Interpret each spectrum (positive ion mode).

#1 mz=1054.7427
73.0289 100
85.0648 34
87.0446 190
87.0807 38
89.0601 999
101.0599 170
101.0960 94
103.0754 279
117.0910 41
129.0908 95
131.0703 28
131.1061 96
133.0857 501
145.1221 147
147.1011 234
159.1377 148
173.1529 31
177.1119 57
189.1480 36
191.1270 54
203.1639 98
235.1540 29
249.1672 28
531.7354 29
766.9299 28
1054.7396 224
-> Low-mass fragments fit 103.0754 C5H11O2+, 101.0960 C6H13O+, 101.0599 C5H9O2+, 89.0601 C4H9O2+, 87.0446 C4H7O2+, 73.0289 C3H5O2+. Commonly read as 89.0601 (polyethylene glycol unit), though other structures fit. Formula: undetermined. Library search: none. tR 0.9 min.

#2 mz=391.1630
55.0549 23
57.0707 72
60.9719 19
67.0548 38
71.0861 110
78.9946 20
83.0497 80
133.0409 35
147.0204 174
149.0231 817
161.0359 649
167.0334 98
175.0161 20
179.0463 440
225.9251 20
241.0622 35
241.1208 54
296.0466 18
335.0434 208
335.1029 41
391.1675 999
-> Low-mass fragments fit 83.0497 C5H7O+, 71.0861 C5H11+. Formula: undetermined. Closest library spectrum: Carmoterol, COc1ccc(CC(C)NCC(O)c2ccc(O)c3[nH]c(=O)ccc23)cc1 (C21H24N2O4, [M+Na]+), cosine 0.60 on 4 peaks; too weak to name it. tR 1.0 min.

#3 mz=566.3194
60.0813 25
71.0734 20
86.0968 173 C5H12N+
104.1071 999 C5H14NO+
146.9814 171 C2H5NaO4P+
507.2469 343 C25H41NaO7P+
566.3203 333 precursor
-> A weak lead: LPC 20:4, C28H50NO7P, [M+Na]+. Estimated probability 0.54. tR 1.2 min.

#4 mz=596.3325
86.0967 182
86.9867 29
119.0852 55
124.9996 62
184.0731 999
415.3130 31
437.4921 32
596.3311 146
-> Low-mass fragments fit 119.0852 C9H11+, 86.0967 C5H12N+. Ranked ion formulas (unconfirmed): C31H51NO8P+, score 0.46. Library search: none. tR 1.2 min.

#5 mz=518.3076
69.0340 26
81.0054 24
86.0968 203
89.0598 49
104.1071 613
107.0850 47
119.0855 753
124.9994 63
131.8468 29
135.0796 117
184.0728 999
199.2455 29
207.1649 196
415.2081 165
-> Low-mass fragments fit 119.0855 C9H11+, 104.1071 C5H14NO+, 86.0968 C5H12N+. Commonly read as 104.1071 (choline), though other structures fit. Ranked ion formulas (unconfirmed): C27H45NNaO7+, score 0.42. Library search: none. tR 0.9 min.

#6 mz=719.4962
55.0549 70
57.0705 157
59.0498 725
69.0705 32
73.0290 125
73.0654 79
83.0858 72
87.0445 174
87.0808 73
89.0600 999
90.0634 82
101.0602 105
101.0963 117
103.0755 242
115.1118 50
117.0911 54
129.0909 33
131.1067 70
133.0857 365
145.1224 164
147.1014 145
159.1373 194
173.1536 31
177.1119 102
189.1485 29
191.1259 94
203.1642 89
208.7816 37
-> Low-mass fragments fit 145.1224 C8H17O2+, 131.1067 C7H15O2+, 117.0911 C6H13O2+, 115.1118 C7H15O+, 103.0755 C5H11O2+, 101.0963 C6H13O+, 101.0602 C5H9O2+, 89.0600 C4H9O2+, 87.0808 C5H11O+, 87.0445 C4H7O2+, 83.0858 C6H11+, 73.0654 C4H9O+, 73.0290 C3H5O2+, 59.0498 C3H7O+, 57.0705 C4H9+, 55.0549 C4H7+. Commonly read as 89.0600 (polyethylene glycol unit), though other structures fit. Formula: undetermined. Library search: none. tR 0.8 min.

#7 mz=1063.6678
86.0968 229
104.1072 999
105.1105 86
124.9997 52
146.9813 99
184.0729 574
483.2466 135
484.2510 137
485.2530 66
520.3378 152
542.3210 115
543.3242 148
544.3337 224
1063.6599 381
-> Low-mass fragments fit 104.1072 C5H14NO+, 86.0968 C5H12N+. Commonly read as 104.1072 (choline), though other structures fit. Formula: undetermined. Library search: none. tR 1.3 min.

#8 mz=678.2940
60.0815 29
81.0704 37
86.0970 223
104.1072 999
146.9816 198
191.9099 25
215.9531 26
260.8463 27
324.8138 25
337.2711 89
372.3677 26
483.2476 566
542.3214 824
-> Low-mass fragments fit 104.1072 C5H14NO+, 86.0970 C5H12N+. Commonly read as 104.1072 (choline), 86.0970 (leucine or isoleucine immonium), though other structures fit. Formula: undetermined. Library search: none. tR 1.3 min.

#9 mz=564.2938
91.0547 27
111.0442 29
119.0854 999 C9H11+
129.0545 28
133.0643 138 C9H9O+
194.0344 220
279.1228 37
413.1939 29
547.2654 78
-> Best ion formula, uncertain: C33H42NO7+. Estimated probability 0.60. tR 1.1 min.

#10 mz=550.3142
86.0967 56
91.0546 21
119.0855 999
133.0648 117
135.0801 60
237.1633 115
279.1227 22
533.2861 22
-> Ranked ion formulas (unconfirmed): C33H44NO6+, score 0.77. Assuming C33H44NO6+: assigned ions: 237.1633 C18H21+, 135.0801 C9H11O+, 133.0648 C9H9O+, 119.0855 C9H11+, 86.0967 C5H12N+. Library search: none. tR 1.2 min.

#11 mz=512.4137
87.0443 29
89.0600 979 C4H9O2+
133.0856 618 C6H13O3+
177.1116 143 C8H17O4+
221.1372 23
239.1486 21
283.1748 38
327.2002 999
456.1360 40
495.3882 45 C26H55O8+
512.4135 157 precursor
-> Ion C26H58NO8+, likely [M+NH4]+ of C26H54O8; structure open. Estimated probability 0.95. tR 1.4 min.
Ranked candidates for C26H54O8 [M+NH4]+: Dodecylheptaglycol, CCCCCCCCCCCCOCCOCCOCCOCCOCCOCCOCCO: 18%; CCCCCCCCCCC(C)OCCOCCOCCOCCOCCOCCOCCO (in silico): 7%; CCCCCCCC(CCCC)OCCOCCOCCOCCOCCOCCOCCO: 6%; other: 69%

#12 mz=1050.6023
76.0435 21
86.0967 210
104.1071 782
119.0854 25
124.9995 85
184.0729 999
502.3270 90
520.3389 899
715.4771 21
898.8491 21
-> Low-mass fragments fit 104.1071 C5H14NO+, 86.0967 C5H12N+. Commonly read as 104.1071 (choline), though other structures fit. Formula: undetermined. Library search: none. tR 1.4 min.

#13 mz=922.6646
69.0703 34
73.0290 46 C3H5O2+
73.0653 31
83.0859 118 C6H11+
85.0653 29
87.0443 162 C4H7O2+
87.0809 139 C5H11O+
89.0600 884 C4H9O2+
101.0599 167 C5H9O2+
101.0963 301 C6H13O+
103.0756 495 C5H11O2+
115.1115 262 C7H15O+
117.0907 40 C6H13O2+
129.0918 33
131.1065 147 C7H15O2+
133.0855 274 C6H13O3+
145.1221 275 C8H17O2+
147.1013 179 C7H15O3+
159.1376 755 C9H19O2+
161.1170 44 C8H17O3+
173.1532 179 C10H21O2+
177.1115 41 C8H17O4+
189.1479 92 C10H21O3+
191.1273 100 C9H19O4+
203.1636 233 C11H23O3+
205.1430 41 C10H21O4+
217.1791 139
922.6644 999 precursor
-> Best ion formula, uncertain: C45H96NO17+. Estimated probability 0.58. tR 0.9 min.

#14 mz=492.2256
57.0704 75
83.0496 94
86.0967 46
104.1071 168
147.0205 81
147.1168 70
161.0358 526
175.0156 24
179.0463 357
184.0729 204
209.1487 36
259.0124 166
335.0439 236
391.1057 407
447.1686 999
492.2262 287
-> Precursor loses C2H7N to 447.1686. Low-mass fragments fit 147.1168 C11H15+, 104.1071 C5H14NO+, 83.0496 C5H7O+, 57.0704 C4H9+. Commonly read as 104.1071 (choline), though other structures fit. Formula: undetermined. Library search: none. tR 1.0 min.

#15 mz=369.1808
55.0549 101 C4H7+
57.0705 63 C4H9+
83.0495 991 C5H7O+
129.0698 21
147.1165 31
175.0150 135
227.0463 62 C12H7N2O3+
257.0564 148 C13H9N2O4+
313.1187 999 C17H17N2O4+
369.1815 174 precursor
-> Best ion formula, uncertain: C21H25N2O4+. Estimated probability 0.73. tR 0.9 min.

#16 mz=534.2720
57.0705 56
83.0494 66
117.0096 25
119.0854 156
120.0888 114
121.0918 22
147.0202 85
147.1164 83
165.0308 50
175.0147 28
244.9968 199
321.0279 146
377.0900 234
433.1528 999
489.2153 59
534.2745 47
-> Low-mass fragments fit 147.1164 C11H15+, 119.0854 C9H11+, 83.0494 C5H7O+, 57.0705 C4H9+. Formula: undetermined. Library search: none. tR 1.4 min.

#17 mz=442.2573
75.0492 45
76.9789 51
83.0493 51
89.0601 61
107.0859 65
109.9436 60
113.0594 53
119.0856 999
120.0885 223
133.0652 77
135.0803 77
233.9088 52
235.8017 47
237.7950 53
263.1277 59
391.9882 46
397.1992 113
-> Ranked ion formulas (unconfirmed): C26H36NO5+, score 0.65. Assuming C26H36NO5+: main product ions: 263.1277 C15H19O4+, 135.0803 C9H11O+, 133.0652 C9H9O+, 119.0856 C9H11+, 113.0594 C6H9O2+, 107.0859 C8H11+, 83.0493 C5H7O+. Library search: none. tR 1.1 min.

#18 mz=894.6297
69.0704 29
73.0291 124 C3H5O2+
73.0652 58 C4H9O+
83.0856 21
85.0652 27
87.0444 198 C4H7O2+
87.0806 79 C5H11O+
89.0600 999 C4H9O2+
101.0600 118 C5H9O2+
101.0963 95 C6H13O+
103.0754 212 C5H11O2+
115.1111 67 C7H15O+
117.0907 63 C6H13O2+
129.0908 29
131.1063 57 C7H15O2+
133.0857 396 C6H13O3+
145.1224 108 C8H17O2+
147.1014 147 C7H15O3+
159.1377 179 C9H19O2+
173.1526 27
177.1117 91 C8H17O4+
189.1479 21
191.1268 80
203.1633 61
205.1430 29
894.6382 104 precursor
-> Best ion formula, uncertain: C43H92NO17+. Estimated probability 0.57. tR 0.8 min.

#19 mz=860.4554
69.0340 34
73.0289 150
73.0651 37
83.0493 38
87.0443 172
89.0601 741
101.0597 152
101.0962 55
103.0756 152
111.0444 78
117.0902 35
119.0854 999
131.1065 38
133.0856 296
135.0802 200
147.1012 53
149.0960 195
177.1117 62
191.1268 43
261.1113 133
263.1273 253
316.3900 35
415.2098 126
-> Low-mass fragments fit 149.0960 C10H13O+, 119.0854 C9H11+, 111.0444 C6H7O2+, 103.0756 C5H11O2+, 101.0962 C6H13O+, 101.0597 C5H9O2+, 89.0601 C4H9O2+, 87.0443 C4H7O2+, 73.0289 C3H5O2+. Commonly read as 89.0601 (polyethylene glycol unit), though other structures fit. Formula: undetermined. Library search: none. tR 0.8 min.

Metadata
Species: Homo sapiens
Mass spectrometer: Q-Exactive HF
Study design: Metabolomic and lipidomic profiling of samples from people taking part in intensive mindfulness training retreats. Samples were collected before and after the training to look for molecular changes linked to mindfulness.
This injection: treatment: before mindfulness training (control); time: before training
Study: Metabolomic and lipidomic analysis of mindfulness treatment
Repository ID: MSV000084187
